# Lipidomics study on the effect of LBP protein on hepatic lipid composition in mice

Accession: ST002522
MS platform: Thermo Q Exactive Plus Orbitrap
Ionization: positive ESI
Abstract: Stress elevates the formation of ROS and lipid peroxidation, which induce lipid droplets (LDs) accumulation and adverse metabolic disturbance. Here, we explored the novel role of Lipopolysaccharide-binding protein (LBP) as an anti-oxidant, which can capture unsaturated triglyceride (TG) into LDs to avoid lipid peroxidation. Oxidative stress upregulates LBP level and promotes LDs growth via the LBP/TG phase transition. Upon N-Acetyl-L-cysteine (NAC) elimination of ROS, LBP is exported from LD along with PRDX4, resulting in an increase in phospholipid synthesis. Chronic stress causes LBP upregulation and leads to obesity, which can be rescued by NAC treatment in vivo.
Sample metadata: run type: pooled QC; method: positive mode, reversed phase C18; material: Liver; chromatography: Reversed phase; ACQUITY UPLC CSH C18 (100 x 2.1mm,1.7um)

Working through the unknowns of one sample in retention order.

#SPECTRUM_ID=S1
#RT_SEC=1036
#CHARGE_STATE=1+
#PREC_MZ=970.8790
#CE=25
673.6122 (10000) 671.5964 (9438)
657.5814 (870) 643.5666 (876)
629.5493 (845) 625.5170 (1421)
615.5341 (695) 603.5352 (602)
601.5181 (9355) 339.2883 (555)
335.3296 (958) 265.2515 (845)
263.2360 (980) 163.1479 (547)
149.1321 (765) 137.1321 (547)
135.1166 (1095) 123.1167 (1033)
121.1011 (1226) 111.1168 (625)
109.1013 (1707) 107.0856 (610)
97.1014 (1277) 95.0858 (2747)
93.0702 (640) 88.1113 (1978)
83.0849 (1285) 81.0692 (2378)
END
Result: Ion formula probably C62H116NO6+.
Peak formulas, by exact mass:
81.0692: C6H9+
83.0849: C6H11+
93.0702: C7H9+
95.0858: C7H11+
97.1014: C7H13+
107.0856: C8H11+
109.1013: C8H13+
111.1168: C8H15+
121.1011: C9H13+
123.1167: C9H15+
135.1166: C10H15+
137.1321: C10H17+
149.1321: C11H17+
163.1479: C12H19+
601.5181: C39H69O4+
603.5352: C39H71O4+
615.5341: C40H71O4+
629.5493: C41H73O4+
643.5666: C42H75O4+
657.5814: C43H77O4+
671.5964: C44H79O4+
673.6122: C44H81O4+

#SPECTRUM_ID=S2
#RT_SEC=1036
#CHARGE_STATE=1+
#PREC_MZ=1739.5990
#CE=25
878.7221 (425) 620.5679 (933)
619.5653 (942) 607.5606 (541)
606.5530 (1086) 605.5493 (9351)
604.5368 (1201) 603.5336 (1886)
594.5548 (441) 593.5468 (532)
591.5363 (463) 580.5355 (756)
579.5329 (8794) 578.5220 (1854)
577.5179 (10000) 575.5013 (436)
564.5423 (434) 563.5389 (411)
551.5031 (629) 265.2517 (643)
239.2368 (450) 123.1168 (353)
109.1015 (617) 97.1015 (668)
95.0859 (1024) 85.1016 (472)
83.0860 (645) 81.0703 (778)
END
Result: Composition C110H212NO12+; not identified further. This ion alone may not settle the call. Some main peaks are unassigned, so the spectrum may be mixed.

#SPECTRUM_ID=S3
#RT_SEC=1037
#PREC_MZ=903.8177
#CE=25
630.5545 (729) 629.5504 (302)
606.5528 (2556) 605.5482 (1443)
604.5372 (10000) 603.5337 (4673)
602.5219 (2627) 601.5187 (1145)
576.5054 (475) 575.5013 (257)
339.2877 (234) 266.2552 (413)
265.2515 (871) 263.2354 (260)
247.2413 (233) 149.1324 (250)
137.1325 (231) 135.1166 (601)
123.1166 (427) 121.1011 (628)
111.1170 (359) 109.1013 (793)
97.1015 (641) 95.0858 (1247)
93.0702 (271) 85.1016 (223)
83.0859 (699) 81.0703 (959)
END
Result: Composition C57H108NO6+; not identified further. The selected precursor is its M+1 isotope peak.

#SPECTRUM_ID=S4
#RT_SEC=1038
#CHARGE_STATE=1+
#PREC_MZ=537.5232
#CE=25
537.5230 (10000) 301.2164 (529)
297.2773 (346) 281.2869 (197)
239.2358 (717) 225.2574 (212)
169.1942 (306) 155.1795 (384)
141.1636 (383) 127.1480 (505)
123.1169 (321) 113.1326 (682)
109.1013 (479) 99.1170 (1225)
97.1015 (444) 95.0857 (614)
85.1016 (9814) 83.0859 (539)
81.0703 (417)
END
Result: Tentative formulas, best first: C35H69O3+ (score 0.83, explains 77%). The first would be C35H68O3 as [M+H]+. Assuming C35H69O3+: assigned ions: 127.1480 C9H19+, 113.1326 C8H17+, 109.1013 C8H13+, 99.1170 C7H15+, 97.1015 C7H13+, 95.0857 C7H11+, 85.1016 C6H13+, 83.0859 C6H11+, 81.0703 C6H9+. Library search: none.

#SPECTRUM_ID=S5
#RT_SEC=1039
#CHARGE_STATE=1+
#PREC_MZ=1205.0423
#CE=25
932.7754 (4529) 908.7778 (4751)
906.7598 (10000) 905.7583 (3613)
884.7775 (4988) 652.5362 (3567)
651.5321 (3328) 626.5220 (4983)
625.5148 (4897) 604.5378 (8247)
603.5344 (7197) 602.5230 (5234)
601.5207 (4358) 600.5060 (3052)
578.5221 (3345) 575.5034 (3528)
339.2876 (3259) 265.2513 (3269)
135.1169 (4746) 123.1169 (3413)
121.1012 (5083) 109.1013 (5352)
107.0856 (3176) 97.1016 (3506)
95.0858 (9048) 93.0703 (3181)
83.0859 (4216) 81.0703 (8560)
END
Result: Small ions: 135.1169 C10H15+, 123.1169 C9H15+, 121.1012 C9H13+, 109.1013 C8H13+, 107.0856 C8H11+, 97.1016 C7H13+, 95.0858 C7H11+, 93.0703 C7H9+, 83.0859 C6H11+, 81.0703 C6H9+. No formula scored well. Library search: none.

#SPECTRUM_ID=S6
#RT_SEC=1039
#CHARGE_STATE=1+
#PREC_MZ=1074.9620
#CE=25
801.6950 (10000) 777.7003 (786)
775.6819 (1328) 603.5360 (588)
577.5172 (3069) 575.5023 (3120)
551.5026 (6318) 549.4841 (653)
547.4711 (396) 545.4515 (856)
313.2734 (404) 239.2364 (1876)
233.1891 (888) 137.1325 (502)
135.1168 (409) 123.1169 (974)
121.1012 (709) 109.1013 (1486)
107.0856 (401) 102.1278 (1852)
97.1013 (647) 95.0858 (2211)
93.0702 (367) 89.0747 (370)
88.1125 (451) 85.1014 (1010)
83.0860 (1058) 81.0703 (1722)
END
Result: Small ions: 137.1325 C10H17+, 123.1169 C9H15+, 121.1012 C9H13+, 109.1013 C8H13+, 102.1278 C6H16N+, 97.1013 C7H13+, 95.0858 C7H11+, 85.1014 C6H13+, 83.0860 C6H11+, 81.0703 C6H9+. No formula scored well. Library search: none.

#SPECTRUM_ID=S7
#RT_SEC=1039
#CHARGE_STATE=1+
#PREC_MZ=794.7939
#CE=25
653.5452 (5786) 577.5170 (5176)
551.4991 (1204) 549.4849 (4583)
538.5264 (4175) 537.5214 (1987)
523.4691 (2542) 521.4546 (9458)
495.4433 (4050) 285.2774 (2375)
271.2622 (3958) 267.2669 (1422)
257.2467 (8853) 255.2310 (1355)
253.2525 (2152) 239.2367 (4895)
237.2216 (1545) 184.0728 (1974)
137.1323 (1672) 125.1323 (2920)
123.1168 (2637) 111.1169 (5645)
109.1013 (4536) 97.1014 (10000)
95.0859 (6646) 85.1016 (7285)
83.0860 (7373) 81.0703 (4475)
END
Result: Small ions: 137.1323 C10H17+, 125.1323 C9H17+, 123.1168 C9H15+, 111.1169 C8H15+, 109.1013 C8H13+, 97.1014 C7H13+, 95.0859 C7H11+, 85.1016 C6H13+, 83.0860 C6H11+, 81.0703 C6H9+. No formula scored well. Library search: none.

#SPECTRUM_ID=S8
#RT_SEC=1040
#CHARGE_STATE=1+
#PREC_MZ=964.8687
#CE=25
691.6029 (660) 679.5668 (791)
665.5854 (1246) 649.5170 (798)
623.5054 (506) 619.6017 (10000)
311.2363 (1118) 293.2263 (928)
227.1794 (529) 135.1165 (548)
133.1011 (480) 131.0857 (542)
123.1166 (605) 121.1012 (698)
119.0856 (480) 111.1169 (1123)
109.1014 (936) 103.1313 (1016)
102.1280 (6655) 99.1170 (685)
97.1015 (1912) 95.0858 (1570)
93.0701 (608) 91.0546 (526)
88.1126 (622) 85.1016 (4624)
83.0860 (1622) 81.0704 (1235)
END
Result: Ion formula probably C63H114NO5+. This ion alone may not settle the call. Confidence 0.70.
Peak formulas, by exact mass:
81.0704: C6H9+
83.0860: C6H11+
85.1016: C6H13+
88.1126: C5H14N+
91.0546: C7H7+
93.0701: C7H9+
95.0858: C7H11+
97.1015: C7H13+
99.1170: C7H15+
102.1280: C6H16N+
109.1014: C8H13+
111.1169: C8H15+
119.0856: C9H11+
121.1012: C9H13+
123.1166: C9H15+
131.0857: C10H11+
133.1011: C10H13+
135.1165: C10H15+
227.1794: C17H23+
293.2263: C22H29+
311.2363: C22H31O+
619.6017: C41H79O3+
623.5054: C41H67O4+
665.5854: C45H77O3+
679.5668: C45H75O4+
691.6029: C47H79O3+

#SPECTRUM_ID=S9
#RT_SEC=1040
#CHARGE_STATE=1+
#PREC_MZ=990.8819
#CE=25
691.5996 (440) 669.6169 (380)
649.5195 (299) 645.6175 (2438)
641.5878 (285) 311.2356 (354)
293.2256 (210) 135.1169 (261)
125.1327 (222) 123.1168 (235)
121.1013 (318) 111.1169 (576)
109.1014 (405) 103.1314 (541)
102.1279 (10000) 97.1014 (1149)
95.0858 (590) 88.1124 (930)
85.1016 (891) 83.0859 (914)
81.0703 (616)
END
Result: Ion formula probably C65H116NO5+. This ion alone may not settle the call. Confidence 0.85. The spectrum may be mixed.
Peak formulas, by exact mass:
81.0703: C6H9+
83.0859: C6H11+
85.1016: C6H13+
88.1124: C5H14N+
95.0858: C7H11+
97.1014: C7H13+
102.1279: C6H16N+
109.1014: C8H13+
111.1169: C8H15+
645.6175: C43H81O3+

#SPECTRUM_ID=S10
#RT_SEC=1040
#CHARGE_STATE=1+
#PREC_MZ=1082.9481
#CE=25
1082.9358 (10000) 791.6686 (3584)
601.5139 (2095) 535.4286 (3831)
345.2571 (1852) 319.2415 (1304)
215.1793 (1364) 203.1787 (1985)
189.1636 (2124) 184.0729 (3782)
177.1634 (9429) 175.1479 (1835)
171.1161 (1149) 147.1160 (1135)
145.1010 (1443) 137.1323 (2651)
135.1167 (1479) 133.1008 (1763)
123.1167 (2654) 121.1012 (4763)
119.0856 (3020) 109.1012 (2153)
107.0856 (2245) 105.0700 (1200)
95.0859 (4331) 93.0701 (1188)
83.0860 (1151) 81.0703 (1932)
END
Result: Small ions: 145.1010 C11H13+, 137.1323 C10H17+, 135.1167 C10H15+, 133.1008 C10H13+, 123.1167 C9H15+, 121.1012 C9H13+, 119.0856 C9H11+, 109.1012 C8H13+, 107.0856 C8H11+, 105.0700 C8H9+, 95.0859 C7H11+, 93.0701 C7H9+, 83.0860 C6H11+, 81.0703 C6H9+. No formula scored well. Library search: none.

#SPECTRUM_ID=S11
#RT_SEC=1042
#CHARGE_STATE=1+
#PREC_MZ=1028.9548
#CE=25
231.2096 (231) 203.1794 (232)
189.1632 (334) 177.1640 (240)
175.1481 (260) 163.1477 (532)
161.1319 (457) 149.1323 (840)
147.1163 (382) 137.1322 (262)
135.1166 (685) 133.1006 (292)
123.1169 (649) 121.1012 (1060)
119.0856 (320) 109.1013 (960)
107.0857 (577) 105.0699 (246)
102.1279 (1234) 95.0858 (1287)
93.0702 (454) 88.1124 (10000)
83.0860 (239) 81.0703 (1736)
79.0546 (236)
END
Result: Ion formula probably C66H126NO6+. A better scan would help confirm this. Confidence 0.84.
Peak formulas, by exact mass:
81.0703: C6H9+
93.0702: C7H9+
95.0858: C7H11+
107.0857: C8H11+
109.1013: C8H13+
121.1012: C9H13+
123.1169: C9H15+
135.1166: C10H15+
149.1323: C11H17+
161.1319: C12H17+
163.1477: C12H19+

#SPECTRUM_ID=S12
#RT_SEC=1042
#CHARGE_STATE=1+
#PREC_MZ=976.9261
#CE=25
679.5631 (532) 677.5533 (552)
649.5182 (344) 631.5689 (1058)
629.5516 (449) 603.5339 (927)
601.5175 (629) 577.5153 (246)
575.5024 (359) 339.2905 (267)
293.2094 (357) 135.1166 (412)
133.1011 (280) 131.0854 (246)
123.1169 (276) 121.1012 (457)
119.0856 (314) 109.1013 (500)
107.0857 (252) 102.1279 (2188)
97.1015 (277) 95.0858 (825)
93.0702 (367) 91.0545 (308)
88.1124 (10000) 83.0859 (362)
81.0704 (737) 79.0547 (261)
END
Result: Ion formula probably C62H122NO6+. A better scan would help confirm this. Confidence 0.80.
Peak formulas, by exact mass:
81.0704: C6H9+
95.0858: C7H11+
109.1013: C8H13+
121.1012: C9H13+
135.1166: C10H15+

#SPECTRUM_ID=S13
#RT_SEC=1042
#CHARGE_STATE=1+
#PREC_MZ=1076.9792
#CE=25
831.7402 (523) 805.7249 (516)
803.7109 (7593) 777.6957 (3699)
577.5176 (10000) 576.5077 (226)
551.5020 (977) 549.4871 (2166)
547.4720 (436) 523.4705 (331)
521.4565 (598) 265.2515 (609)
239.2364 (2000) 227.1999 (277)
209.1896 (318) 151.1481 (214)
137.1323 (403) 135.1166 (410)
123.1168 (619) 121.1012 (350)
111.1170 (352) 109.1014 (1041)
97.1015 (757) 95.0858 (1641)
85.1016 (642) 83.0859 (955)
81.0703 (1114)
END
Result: Small ions: 123.1168 C9H15+, 109.1014 C8H13+, 97.1015 C7H13+, 95.0858 C7H11+, 85.1016 C6H13+, 83.0859 C6H11+, 81.0703 C6H9+. No formula scored well. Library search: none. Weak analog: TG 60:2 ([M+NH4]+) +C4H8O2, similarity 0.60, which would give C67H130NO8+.

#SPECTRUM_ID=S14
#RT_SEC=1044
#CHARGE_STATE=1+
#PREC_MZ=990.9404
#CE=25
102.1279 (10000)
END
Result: Ion formula probably C63H124NO6+. Confidence 0.57.

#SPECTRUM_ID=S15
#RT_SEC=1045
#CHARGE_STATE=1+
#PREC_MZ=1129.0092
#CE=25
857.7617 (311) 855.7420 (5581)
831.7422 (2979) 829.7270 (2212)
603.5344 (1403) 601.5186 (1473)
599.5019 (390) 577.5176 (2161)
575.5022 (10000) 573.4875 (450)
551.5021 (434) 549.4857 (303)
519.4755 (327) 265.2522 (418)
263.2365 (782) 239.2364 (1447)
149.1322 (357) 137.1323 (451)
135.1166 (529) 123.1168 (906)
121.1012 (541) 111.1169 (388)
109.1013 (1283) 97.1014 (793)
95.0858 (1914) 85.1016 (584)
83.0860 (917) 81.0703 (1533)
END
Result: Small ions: 135.1166 C10H15+, 123.1168 C9H15+, 121.1012 C9H13+, 109.1013 C8H13+, 97.1014 C7H13+, 95.0858 C7H11+, 85.1016 C6H13+, 83.0860 C6H11+, 81.0703 C6H9+. No formula scored well. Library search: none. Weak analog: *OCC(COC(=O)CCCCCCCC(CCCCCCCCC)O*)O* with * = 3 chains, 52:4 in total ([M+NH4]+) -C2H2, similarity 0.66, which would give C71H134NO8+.

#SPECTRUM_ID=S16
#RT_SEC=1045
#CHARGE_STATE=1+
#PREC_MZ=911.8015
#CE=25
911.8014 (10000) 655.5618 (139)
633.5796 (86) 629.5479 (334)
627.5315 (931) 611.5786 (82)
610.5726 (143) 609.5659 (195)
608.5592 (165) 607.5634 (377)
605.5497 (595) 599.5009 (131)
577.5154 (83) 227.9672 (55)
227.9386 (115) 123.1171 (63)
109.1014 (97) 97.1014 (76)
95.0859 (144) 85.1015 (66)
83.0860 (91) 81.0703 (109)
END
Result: C57H108NaO6+; most likely C57H108O6 as [M+Na]+. No structure assigned. Class: Glycerolipids. Confidence 0.73.
Peak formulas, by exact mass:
81.0703: C6H9+
83.0860: C6H11+
85.1015: C6H13+
95.0859: C7H11+
97.1014: C7H13+
109.1014: C8H13+
123.1171: C9H15+
577.5154: C35H70NaO4+
599.5009: C37H68NaO4+
607.5634: C37H76NaO4+
611.5786: C42H75O2+
627.5315: C39H72NaO4+
629.5479: C39H74NaO4+
633.5796: C39H78NaO4+
655.5618: C41H76NaO4+
911.8014: precursor

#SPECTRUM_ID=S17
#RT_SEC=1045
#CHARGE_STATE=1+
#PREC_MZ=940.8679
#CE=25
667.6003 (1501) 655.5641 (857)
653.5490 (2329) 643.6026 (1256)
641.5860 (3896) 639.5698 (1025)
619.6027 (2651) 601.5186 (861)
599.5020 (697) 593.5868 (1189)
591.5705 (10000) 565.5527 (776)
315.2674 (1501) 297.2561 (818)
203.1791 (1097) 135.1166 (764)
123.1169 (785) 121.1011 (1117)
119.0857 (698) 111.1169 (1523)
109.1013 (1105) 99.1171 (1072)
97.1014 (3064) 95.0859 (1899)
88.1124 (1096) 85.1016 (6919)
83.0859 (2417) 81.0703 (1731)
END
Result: Ion formula probably C61H114NO5+.
Peak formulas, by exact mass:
81.0703: C6H9+
83.0859: C6H11+
85.1016: C6H13+
95.0859: C7H11+
97.1014: C7H13+
99.1171: C7H15+
109.1013: C8H13+
111.1169: C8H15+
119.0857: C9H11+
121.1011: C9H13+
123.1169: C9H15+
135.1166: C10H15+
203.1791: C15H23+
591.5705: C39H75O3+
593.5868: C39H77O3+
599.5020: C39H67O4+
601.5186: C39H69O4+
619.6027: C41H79O3+
639.5698: C43H75O3+
641.5860: C43H77O3+
643.6026: C43H79O3+

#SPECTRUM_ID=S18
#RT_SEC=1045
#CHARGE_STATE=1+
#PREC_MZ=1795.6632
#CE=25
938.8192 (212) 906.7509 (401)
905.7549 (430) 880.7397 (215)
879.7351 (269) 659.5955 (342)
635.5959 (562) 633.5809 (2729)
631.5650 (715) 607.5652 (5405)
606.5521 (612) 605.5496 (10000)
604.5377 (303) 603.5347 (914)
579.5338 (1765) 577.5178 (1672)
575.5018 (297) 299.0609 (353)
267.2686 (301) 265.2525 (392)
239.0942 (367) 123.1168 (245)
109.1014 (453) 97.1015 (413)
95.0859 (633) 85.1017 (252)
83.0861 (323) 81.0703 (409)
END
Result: Ion formula probably C114H220NO12+. This ion alone may not settle the call. Some main peaks are unassigned, so the spectrum may be mixed.

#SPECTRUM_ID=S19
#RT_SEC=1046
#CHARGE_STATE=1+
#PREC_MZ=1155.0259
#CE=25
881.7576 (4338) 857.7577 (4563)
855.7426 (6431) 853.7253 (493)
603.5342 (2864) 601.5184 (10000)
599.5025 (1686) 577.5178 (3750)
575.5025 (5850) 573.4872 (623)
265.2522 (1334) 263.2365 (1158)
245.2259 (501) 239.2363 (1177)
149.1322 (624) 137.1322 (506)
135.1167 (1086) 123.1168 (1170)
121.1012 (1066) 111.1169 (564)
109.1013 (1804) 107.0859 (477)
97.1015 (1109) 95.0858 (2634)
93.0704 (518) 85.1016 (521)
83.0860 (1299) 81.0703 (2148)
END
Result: Composition C73H136NO8+; not identified further. Class: Glycerolipids. Confidence 0.96.
Peak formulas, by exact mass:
81.0703: C6H9+
83.0860: C6H11+
85.1016: C6H13+
93.0704: C7H9+
95.0858: C7H11+
97.1015: C7H13+
107.0859: C8H11+
109.1013: C8H13+
111.1169: C8H15+
121.1012: C9H13+
123.1168: C9H15+
135.1167: C10H15+
137.1322: C10H17+
149.1322: C11H17+
239.2363: C16H31O+
245.2259: C18H29+
263.2365: C18H31O+
265.2522: C18H33O+
855.7426: C55H99O6+
857.7577: C55H101O6+
881.7576: C57H101O6+
